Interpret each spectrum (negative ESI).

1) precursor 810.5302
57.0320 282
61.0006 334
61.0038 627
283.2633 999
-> Best ion formula, uncertain: C44H77NO10P-. Some main peaks are unassigned, so the spectrum may be mixed. Elutes at 1051 s.

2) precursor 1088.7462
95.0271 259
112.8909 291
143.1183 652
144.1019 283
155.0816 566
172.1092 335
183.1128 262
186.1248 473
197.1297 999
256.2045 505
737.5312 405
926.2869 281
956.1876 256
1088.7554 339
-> Best ion formula, uncertain: C55H98N11O11-. A better scan would help confirm this. Elutes at 1053 s.
Candidates for C55H99N11O11 [M-H]-, with the chance of each: CCC1NC(=O)CN(C)C(=O)C(C(C)C)N(C)C(=O)C(CC(C)C)N(C)C(=O)C(CC(C)C)N(C)C(=O)C(C)NC(=O)C(C)NC(=O)C(CC(C)C)N(C)C(=O)C(C(C)C)NC(=O)C(CC(C)C)N(C)C(=O)CN(C)C1=O: 0.18; other: 0.82
Assigned peaks: 155.0816 C5H9N5O-•; 172.1092 C7H14N3O2-; 186.1248 C8H16N3O2-; 197.1297 C10H17N2O2-; 256.2045 C13H26N3O2-; 1088.7554 C55H98N11O11- precursor

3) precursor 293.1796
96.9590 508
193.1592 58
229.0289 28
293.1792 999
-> Likely formula C14H30O4S ([M-H]-, ion C14H29O4S-). Elutes at 1057 s.

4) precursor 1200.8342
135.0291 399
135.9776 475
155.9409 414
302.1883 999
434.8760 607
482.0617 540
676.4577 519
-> Likely formula C62H111N11O12 ([M-H]-, ion C62H110N11O12-). Likely class: Peptidomimetics. Elutes at 1065 s.
Assigned peaks: 302.1883 C17H24N3O2-

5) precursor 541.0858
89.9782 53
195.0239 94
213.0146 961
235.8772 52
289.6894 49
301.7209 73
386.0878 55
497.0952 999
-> Ranked ion formulas (unconfirmed): C30H16F3N2O3S- (score 0.21, explains 79%). Elutes at 1069 s.

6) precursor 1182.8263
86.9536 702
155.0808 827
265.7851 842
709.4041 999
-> Best ion formula, uncertain: C62H108N11O11-. Another ion of the same compound would help confirm this. Elutes at 1070 s.

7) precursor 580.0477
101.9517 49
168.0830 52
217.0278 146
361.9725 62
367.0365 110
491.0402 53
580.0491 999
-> Reads as inorganic or metal-containing ion. A better scan would help confirm this. Elutes at 1074 s.

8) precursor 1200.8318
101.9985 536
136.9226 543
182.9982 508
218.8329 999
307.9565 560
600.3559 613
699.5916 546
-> Best ion formula, uncertain: C62H110N11O12-. Some main peaks are unassigned, so the spectrum may be mixed. Elutes at 1087 s.

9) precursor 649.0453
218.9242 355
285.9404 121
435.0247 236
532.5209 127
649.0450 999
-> Reads as inorganic or metal-containing ion. Elutes at 1090 s.

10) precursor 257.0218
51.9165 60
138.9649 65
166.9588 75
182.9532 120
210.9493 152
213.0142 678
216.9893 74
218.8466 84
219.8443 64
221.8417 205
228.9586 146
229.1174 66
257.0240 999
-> Likely nickel adduct ion: NiC6H16N2O3Cl-. Elutes at 1096 s.

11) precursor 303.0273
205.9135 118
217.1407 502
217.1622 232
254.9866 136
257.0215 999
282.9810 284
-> Reads as inorganic or metal-containing ion. A better scan would help confirm this. Elutes at 1096 s.

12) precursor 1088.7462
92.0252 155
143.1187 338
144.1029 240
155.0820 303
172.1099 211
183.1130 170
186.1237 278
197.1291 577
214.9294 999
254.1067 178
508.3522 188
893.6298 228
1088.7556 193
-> Fragments with one fitting formula: 172.1099 C7H14N3O2-, 92.0252 C4H2N3-. Elutes at 1098 s.

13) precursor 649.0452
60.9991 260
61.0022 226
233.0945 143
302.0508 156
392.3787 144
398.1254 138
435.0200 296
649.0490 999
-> Reads as inorganic or metal-containing ion. A better scan would help confirm this. Elutes at 1101 s.

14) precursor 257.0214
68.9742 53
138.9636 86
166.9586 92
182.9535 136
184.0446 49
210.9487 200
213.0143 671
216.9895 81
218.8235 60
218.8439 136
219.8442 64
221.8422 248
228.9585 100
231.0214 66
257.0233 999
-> Likely nickel adduct ion: NiC6H16N2O3Cl-. Elutes at 1107 s.

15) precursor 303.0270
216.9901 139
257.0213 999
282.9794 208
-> Reads as inorganic or metal-containing ion. A better scan would help confirm this. Elutes at 1109 s.

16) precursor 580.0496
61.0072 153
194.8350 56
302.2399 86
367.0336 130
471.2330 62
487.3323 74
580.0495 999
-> Reads as inorganic or metal-containing ion. A better scan would help confirm this. Elutes at 1110 s.

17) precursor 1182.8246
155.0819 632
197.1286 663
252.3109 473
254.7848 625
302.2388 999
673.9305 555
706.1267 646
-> Best ion formula, uncertain: C62H108N11O11-. Another ion of the same compound would help confirm this. Some main peaks are unassigned, so the spectrum may be mixed. Elutes at 1114 s.

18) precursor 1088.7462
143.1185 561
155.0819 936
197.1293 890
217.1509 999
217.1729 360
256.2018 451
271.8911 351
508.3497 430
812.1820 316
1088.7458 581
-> Best ion formula, uncertain: C55H98N11O11-. A better scan would help confirm this. Elutes at 1120 s.
Candidates for C55H99N11O11 [M-H]-, with the chance of each: CCC1NC(=O)CN(C)C(=O)C(C(C)C)N(C)C(=O)C(CC(C)C)N(C)C(=O)C(CC(C)C)N(C)C(=O)C(C)NC(=O)C(C)NC(=O)C(CC(C)C)N(C)C(=O)C(C(C)C)NC(=O)C(CC(C)C)N(C)C(=O)CN(C)C1=O: 0.10; other: 0.90
Assigned peaks: 155.0819 C5H9N5O-•; 256.2018 C9H22N9-; 1088.7458 C55H98N11O11- precursor

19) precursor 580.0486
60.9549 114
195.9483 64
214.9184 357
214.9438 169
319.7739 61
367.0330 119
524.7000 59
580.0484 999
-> Reads as inorganic or metal-containing ion. Elutes at 1122 s.

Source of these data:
Organism: Mus musculus
MS platform: Thermo Q Exactive HF-X Orbitrap
This injection: genotype: p53 K316P mutant; material: liver; strain: C57BL/6J; method: reversed phase C18 lipidomics, positive/negative switching; extract: water/methanol/MTBE liquid-liquid partition; experimental factor(s): p53 K316P m/m
Data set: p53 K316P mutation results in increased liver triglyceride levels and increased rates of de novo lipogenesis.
